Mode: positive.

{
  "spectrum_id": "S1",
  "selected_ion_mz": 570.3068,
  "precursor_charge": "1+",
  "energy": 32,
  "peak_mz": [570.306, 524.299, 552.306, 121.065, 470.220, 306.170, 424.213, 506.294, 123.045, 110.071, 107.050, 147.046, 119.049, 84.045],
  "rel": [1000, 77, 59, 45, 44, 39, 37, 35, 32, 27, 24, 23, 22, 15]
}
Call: Tentative composition C32H44NO8+. RT = 10.8 min

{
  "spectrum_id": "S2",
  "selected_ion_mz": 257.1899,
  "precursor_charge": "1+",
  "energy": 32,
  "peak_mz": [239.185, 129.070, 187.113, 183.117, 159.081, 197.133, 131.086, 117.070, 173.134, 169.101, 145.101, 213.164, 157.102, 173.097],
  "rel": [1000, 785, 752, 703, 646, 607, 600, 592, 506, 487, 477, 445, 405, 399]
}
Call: By mass alone: 169.101 C13H13+, 157.102 C12H13+, 145.101 C11H13+, 131.086 C10H11+, 129.070 C10H9+, 117.070 C9H9+. No formula scored well. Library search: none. RT = 10.7 min

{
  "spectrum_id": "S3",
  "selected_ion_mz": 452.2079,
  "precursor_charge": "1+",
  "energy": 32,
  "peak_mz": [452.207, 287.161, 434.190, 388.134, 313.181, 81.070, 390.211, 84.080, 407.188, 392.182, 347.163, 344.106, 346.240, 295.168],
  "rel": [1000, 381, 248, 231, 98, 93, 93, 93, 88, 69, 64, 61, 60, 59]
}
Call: Losses from the precursor: CH3NO to 407.188. By mass alone: 84.080 C5H10N+, 81.070 C6H9+. No formula scored well. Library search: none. RT = 10.8 min

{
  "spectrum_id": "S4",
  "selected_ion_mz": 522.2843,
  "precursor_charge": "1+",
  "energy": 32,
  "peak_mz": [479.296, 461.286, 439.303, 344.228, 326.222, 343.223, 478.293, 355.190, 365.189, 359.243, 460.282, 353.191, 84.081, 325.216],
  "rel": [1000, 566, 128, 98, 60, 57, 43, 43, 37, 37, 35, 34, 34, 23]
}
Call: Tentative composition C29H41NNaO6+. This ion alone may not settle the call. Some main peaks are unassigned, so the spectrum may be mixed. RT = 10.7 min

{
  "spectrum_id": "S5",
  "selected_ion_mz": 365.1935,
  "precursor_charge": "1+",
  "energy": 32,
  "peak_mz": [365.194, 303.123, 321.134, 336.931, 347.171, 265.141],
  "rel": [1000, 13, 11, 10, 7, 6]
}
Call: Tentative composition C18H30NaO6+. This ion alone may not settle the call. RT = 10.7 min

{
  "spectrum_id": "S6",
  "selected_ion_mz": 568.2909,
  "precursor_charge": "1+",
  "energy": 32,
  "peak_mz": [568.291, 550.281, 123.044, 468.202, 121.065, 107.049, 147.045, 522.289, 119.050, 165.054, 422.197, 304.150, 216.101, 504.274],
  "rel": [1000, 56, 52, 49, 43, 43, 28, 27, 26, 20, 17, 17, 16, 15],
  "assignment": ["precursor", "C32H40NO7+", "C7H7O2+", "C26H30NO7+", "C8H9O+", "C7H7O+", "C9H7O2+", "", "C8H7O+", "", "C25H28NO5+", "", "C13H14NO2+", "C31H38NO5+"]
}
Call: Tentative composition C32H42NO8+. RT = 10.7 min.
Structure candidates for C32H41NO8 [M+H]+, most likely first: CC12CCC3C(CCC4(O)CC(O)CCC34C=NC(Cc3ccc(O)cc3)C(=O)O)C1(O)CCC2C1=CC(=O)OC1 (in silico) (0.15); something else (0.85)

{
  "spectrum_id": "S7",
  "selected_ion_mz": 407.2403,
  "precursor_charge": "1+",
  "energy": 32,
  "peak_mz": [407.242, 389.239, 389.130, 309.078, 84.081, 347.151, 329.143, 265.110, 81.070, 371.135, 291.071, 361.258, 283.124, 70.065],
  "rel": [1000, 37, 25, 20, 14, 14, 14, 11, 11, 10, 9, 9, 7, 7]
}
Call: By mass alone: 81.070 C6H9+, 70.065 C4H8N+. No formula scored well. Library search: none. RT = 10.8 min

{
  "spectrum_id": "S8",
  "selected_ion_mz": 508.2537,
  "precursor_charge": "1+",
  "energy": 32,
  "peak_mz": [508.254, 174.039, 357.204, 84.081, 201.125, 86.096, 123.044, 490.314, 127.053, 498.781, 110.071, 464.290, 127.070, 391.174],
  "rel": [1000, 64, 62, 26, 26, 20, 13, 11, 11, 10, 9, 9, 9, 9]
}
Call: By mass alone: 123.044 C7H7O2+, 86.096 C5H12N+, 84.081 C5H10N+. No formula scored well. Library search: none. RT = 10.8 min

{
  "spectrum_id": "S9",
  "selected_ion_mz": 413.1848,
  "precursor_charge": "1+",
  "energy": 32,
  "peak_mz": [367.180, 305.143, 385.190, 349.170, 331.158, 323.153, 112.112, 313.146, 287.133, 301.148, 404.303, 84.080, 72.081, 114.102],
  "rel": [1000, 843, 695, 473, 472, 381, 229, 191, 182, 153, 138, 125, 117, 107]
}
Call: Losses from the precursor: CO to 385.190, CH2O2 to 367.180. By mass alone: 112.112 C7H14N+, 84.080 C5H10N+, 72.081 C4H10N+. No formula scored well. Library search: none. RT = 10.7 min

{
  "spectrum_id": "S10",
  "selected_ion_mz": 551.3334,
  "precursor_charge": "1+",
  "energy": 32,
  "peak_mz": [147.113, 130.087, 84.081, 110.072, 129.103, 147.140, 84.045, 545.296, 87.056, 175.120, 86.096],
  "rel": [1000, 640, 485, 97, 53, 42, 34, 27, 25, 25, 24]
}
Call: Candidate ion formulas, none certain: C29H47N2O8+ (72% of fragment height). If C29H47N2O8+: fragment formulas: 147.113 C6H15N2O2+, 130.087 C6H12NO2+, 129.103 C6H13N2O+, 84.081 C5H10N+. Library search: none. RT = 10.7 min

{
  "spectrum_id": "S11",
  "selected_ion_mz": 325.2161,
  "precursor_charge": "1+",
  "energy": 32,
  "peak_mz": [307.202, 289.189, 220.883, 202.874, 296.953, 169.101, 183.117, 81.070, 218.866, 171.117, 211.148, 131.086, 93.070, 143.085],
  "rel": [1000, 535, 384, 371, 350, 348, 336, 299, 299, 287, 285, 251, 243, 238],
  "assignment": ["", "", "", "", "", "C13H13+", "C14H15+", "C6H9+", "", "C13H15+", "C16H19+", "C10H11+", "C7H9+", "C11H11+"]
}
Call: Composition C22H29O2+; not identified further. The spectrum may be mixed. RT = 10.7 min

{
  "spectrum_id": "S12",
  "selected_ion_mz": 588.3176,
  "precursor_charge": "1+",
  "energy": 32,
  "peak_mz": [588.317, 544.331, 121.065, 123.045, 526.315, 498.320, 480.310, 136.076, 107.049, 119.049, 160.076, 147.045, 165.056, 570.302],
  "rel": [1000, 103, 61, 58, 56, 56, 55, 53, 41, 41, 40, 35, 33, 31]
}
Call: By mass alone: 136.076 C8H10NO+, 123.045 C7H7O2+, 121.065 C8H9O+, 107.049 C7H7O+. No formula scored well. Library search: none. RT = 10.8 min

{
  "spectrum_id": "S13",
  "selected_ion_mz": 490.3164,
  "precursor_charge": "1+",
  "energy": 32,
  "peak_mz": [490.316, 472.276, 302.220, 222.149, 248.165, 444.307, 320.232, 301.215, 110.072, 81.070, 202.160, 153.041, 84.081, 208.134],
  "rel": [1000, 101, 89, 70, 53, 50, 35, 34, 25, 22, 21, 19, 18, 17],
  "assignment": ["precursor", "", "", "C13H20NO2+", "C15H22NO2+", "", "", "C20H29O2+", "", "C6H9+", "C14H20N+", "C7H7NO3+•", "C5H10N+", "C12H18NO2+"]
}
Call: Composition C28H44NO6+; not identified further. A better scan would help confirm this. RT = 10.8 min

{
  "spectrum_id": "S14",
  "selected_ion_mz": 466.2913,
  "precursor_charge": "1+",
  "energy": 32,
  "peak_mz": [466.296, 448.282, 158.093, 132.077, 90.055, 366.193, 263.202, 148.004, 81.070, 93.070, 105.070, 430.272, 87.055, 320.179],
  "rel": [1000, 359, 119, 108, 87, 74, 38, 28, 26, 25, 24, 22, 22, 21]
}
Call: Losses from the precursor: H2O to 448.282. Candidate ion formulas, none certain: C24H40N3O6+ (81% of fragment height). The first would be C24H39N3O6 as [M+H]+. If C24H40N3O6+: main product ions: 448.282 C24H38N3O5+, 430.272 C24H36N3O4+, 158.093 C6H12N3O2+, 132.077 C4H10N3O2+, 105.070 C8H9+, 93.070 C7H9+, 90.055 C3H8NO2+, 87.055 C3H7N2O+, 81.070 C6H9+. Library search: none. The spectrum may be mixed. RT = 10.8 min

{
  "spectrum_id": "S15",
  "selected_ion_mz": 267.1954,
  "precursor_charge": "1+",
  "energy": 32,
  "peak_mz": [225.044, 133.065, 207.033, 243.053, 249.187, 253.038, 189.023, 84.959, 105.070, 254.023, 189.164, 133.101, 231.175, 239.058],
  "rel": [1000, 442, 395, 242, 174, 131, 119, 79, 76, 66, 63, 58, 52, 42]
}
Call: Tentative composition C16H27O3+. This ion alone may not settle the call. Some main peaks are unassigned, so the spectrum may be mixed. RT = 10.8 min

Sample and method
Sample origin: Homo sapiens
Instrument: Thermo Q Exactive HF-X Orbitrap
Sample metadata: clinical group: low semen quality; material: seminal plasma; birth outcome: Live birth; chromatography: Reversed phase; Acquity UPLC HSS T3 C18 (100 x 2.1mm, 1.8um); seminal quality: LSQ
Project: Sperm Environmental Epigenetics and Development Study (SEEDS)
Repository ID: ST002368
